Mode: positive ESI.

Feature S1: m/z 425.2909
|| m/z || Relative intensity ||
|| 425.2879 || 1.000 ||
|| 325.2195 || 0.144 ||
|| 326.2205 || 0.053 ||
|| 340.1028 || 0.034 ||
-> Best ion formula, uncertain: C22H42NaO6+. Another ion of the same compound would help confirm this. RT = 8.2 min

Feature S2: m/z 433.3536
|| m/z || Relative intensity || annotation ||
|| 341.3052 || 1.000 || C21H41O3+ loss of C3H8O3 ||
|| 342.3099 || 0.224 ||  ||
|| 285.2805 || 0.102 ||  ||
|| 95.0847 || 0.078 || C7H11+ ||
|| 267.2711 || 0.077 ||  ||
|| 109.0993 || 0.063 || C8H13+ ||
|| 85.0981 || 0.055 ||  ||
|| 81.0692 || 0.052 || C6H9+ ||
|| 75.0439 || 0.042 || C3H7O2+ ||
-> Tentatively 3-(2,3-Dihydroxypropoxy)-2-hydroxypropyl stearate, CCCCCCCCCCCCCCCCCC(=O)OCC(O)COCC(O)CO or a related isomer (C24H48O6, [M+H]+). Likely class: Glycerolipids. RT = 8.3 min.
Chance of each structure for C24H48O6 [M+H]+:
  3-(2,3-Dihydroxypropoxy)-2-hydroxypropyl stearate, CCCCCCCCCCCCCCCCCC(=O)OCC(O)COCC(O)CO 0.56
  [2-(2,3-dihydroxypropoxy)-3-hydroxypropyl] octadecanoate, CCCCCCCCCCCCCCCCCC(=O)OCC(CO)OCC(O)CO 0.09
  CC(C)CCCCCCCCCCCCCCC(=O)OCC(O)COCC(O)CO 0.04
  CCCCCCCCCCCCCCCCCC(=O)OC(CO)COCC(O)CO 0.03
  something else 0.28

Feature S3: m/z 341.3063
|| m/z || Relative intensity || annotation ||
|| 341.3052 || 1.000 || precursor ||
|| 95.0852 || 0.224 || C7H11+ ||
|| 109.1004 || 0.182 || C8H13+ ||
|| 285.2797 || 0.176 || C18H37O2+ loss of C3H4O ||
|| 81.0701 || 0.120 || C6H9+ ||
|| 85.1005 || 0.118 || C6H13+ ||
|| 71.0837 || 0.063 ||  ||
|| 267.2700 || 0.049 ||  ||
|| 123.1156 || 0.047 || C9H15+ ||
|| 97.1004 || 0.044 || C7H13+ ||
|| 69.0704 || 0.042 || C5H9+ ||
|| 103.0735 || 0.041 || C5H11O2+ ||
|| 135.1172 || 0.037 || C10H15+ ||
|| 229.2178 || 0.037 ||  ||
|| 96.0889 || 0.034 ||  ||
|| 83.0871 || 0.032 ||  ||
|| 149.1304 || 0.032 || C11H17+ loss of C10H24O3 ||
|| 97.0640 || 0.029 || C6H9O+ ||
|| 111.1141 || 0.027 ||  ||
|| 153.1290 || 0.026 ||  ||
|| 158.1532 || 0.026 ||  ||
|| 131.1075 || 0.025 || C7H15O2+ ||
|| 139.1108 || 0.024 || C9H15O+ ||
|| 249.2550 || 0.024 || C18H33+ loss of C3H8O3 ||
|| 173.1515 || 0.022 || C10H21O2+ loss of C11H20O ||
|| 151.1492 || 0.022 ||  ||
|| 159.1370 || 0.022 || C9H19O2+ loss of C12H22O ||
|| 137.1311 || 0.022 || C10H17+ ||
-> Probably MG 18:0, C21H42O4, as [M+H-H2O]+. RT = 8.6 min

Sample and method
Species: Mus musculus
Mass spectrometer: impact
Method: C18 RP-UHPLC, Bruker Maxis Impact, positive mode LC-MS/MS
Tags: GNPS, Metabolomics, mus musculus
